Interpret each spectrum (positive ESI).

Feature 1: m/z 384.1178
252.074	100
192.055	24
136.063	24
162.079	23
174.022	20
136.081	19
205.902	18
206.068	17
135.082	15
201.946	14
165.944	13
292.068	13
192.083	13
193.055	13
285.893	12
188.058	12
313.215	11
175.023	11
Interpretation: Tentatively S-N6-succinyladenosine, O=C(O)CC(Nc1ncnc2c1ncn2C1OC(CO)C(O)C1O)C(=O)O (C14H17N5O8, [M+H]+). Confidence 0.55. Elutes at 118 s.
Ranked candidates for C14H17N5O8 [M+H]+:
- S-N6-succinyladenosine, O=C(O)CC(Nc1ncnc2c1ncn2C1OC(CO)C(O)C1O)C(=O)O: 0.55
- none of these: 0.45
Peak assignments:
- 135.082 C9H11O+
- 174.022 C2H8NO8+
- 193.055 C4H9N4O5+ loss of C10H9NO3
- 252.074 C9H10N5O4+ loss of C5H8O4
- 292.068 C11H10N5O5+ loss of C3H8O3

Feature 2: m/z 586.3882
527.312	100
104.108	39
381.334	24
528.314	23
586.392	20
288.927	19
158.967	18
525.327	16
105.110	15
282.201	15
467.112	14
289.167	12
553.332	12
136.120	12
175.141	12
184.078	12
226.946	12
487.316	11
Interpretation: Tentatively the lipid LPC 21:1 (C29H58NO7P, [M+Na]+). Another ion of the same compound would help confirm this. Confidence 0.57. Elutes at 435 s.
Peak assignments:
- 104.108 C5H14NO+
- 282.201 C14H29NNaO3+
- 525.327 C27H51NaO6P+ loss of C2H7NO
- 527.312 C26H49NaO7P+ loss of C3H9N

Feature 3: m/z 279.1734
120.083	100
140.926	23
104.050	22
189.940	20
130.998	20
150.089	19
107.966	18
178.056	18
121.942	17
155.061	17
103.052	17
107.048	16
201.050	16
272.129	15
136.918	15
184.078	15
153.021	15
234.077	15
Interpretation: Best ion formula, uncertain: C15H23N2O3+. This scan alone may not settle the call. Some main peaks are unassigned, so the spectrum may be mixed. Elutes at 194 s.

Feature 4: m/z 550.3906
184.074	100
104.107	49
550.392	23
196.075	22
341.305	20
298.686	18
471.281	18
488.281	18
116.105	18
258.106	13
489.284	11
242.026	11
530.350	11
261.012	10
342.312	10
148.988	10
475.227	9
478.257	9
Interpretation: Best ion formula, uncertain: C28H57NO7P+. Class: Glycerophospholipids. Confidence 0.83. Elutes at 401 s.
Peak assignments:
- 104.107 C5H14NO+
- 116.105 C6H14NO+
- 196.075 C13H10NO+
- 341.305 C21H41O3+

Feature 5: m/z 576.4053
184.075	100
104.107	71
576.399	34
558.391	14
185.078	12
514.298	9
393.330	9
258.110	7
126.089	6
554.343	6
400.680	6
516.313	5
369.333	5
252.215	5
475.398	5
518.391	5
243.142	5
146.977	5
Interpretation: Likely the lipid LPC 22:2 (C30H58NO7P, [M+H]+). Confidence 0.75. Elutes at 426 s.
Peak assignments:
- 104.107 C5H14NO+
- 369.333 C23H45O3+
- 518.391 C28H57NO5P+ loss of C2H2O2
- 558.391 C30H57NO6P+ loss of H2O
- 576.399 precursor

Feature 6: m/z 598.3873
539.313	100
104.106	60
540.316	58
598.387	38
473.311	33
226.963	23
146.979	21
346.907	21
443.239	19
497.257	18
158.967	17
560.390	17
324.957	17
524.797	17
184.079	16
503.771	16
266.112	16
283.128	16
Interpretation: Likely the lipid LPC 22:2 (C30H58NO7P, [M+Na]+). Another ion of the same compound would help confirm this. Confidence 0.70. Elutes at 427 s.
Peak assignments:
- 104.106 C5H14NO+
- 497.257 C24H43NaO7P+ loss of C6H15N
- 539.313 C27H49NaO7P+ loss of C3H9N
- 598.387 precursor

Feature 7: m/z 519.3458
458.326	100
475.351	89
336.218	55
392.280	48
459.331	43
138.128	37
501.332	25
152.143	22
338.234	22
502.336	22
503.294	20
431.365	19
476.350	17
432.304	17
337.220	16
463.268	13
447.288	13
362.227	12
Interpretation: Ion C29H47N2O6+, likely [M+H]+ of C29H46N2O6; structure open. Confidence 0.75. Elutes at 292 s.
Peak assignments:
- 138.128 C9H16N+
- 152.143 C10H18N+
- 336.218 C19H30NO4+ loss of C10H17NO2
- 362.227 C21H32NO4+ loss of C8H15NO2
- 392.280 C23H38NO4+ loss of C6H9NO2
- 431.365 C27H47N2O2+ loss of C2O4
- 447.288 C25H39N2O5+ loss of C4H8O
- 458.326 C28H44NO4+ loss of CH3NO2
- 475.351 C28H47N2O4+ loss of CO2
- 501.332 C29H45N2O5+ loss of H2O

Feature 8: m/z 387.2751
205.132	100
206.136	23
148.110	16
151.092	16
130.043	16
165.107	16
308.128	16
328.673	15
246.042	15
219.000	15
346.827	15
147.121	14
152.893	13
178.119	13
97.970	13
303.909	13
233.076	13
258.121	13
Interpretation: Composition C20H36N4NaO2+; not identified further. This scan alone may not settle the call. Some main peaks are unassigned, so the spectrum may be mixed. Elutes at 221 s.

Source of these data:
Species named by the depositors: Scleractinia
Mass spectrometer: maXis
Preparation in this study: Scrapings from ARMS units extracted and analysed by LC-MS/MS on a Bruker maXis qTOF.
This injection: material: ARMS unit scrapings; setting: coral reef with pH gradient, Papua New Guinea; method: maXis qTOF LC-MS
Dataset: Papua New Guinea pH gradient ARMS
MassIVE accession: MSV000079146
